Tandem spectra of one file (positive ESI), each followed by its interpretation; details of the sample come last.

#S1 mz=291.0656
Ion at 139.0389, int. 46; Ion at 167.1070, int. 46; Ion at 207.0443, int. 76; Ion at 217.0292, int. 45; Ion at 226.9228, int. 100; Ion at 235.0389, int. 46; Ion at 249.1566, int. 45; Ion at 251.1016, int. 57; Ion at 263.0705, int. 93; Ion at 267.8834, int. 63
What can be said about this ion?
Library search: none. Formula: undetermined. Mass differences fit CO to 263.0705. Low-mass fragments fit 139.0389 C7H7O3+. Elutes at 0.9 min.

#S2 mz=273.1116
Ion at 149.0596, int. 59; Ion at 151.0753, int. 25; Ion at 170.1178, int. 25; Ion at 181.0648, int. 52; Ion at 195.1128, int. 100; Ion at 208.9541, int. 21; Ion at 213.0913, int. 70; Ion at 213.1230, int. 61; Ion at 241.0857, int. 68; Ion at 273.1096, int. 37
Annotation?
Likely formula C16H16O4 ([M+H]+, ion C16H17O4+). Confidence 0.98. Elutes at 1.8 min.
Fragment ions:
149.0596 C9H9O2+
151.0753 C9H11O2+
181.0648 C13H9O+ loss of C3H8O3
213.0913 C14H13O2+ loss of C2H4O2
241.0857 C15H13O3+ loss of CH4O
273.1096 C16H17O4+ (precursor)
Candidates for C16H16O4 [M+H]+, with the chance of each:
3,3'-dimethoxystilbene-4,4'-diol, COc1cc(C=Cc2ccc(O)c(OC)c2)ccc1O: 13%
none of these: 87%

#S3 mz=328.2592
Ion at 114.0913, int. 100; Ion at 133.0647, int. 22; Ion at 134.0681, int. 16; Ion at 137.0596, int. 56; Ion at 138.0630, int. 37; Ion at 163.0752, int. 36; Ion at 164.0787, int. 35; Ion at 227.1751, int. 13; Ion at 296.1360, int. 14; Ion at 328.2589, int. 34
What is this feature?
Likely formula C17H33N3O3 ([M+H]+, ion C17H34N3O3+). Confidence 0.75. Elutes at 3.3 min.
Fragment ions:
114.0913 C6H12NO+
133.0647 C9H9O+
137.0596 C8H9O2+
163.0752 C10H11O2+
227.1751 C12H23N2O2+
328.2589 C17H34N3O3+ (precursor)

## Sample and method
Mass spectrometer: Q Exactive
Method: C18 positive ESI Q Exactive Plus
Run type: pooled QC
Project: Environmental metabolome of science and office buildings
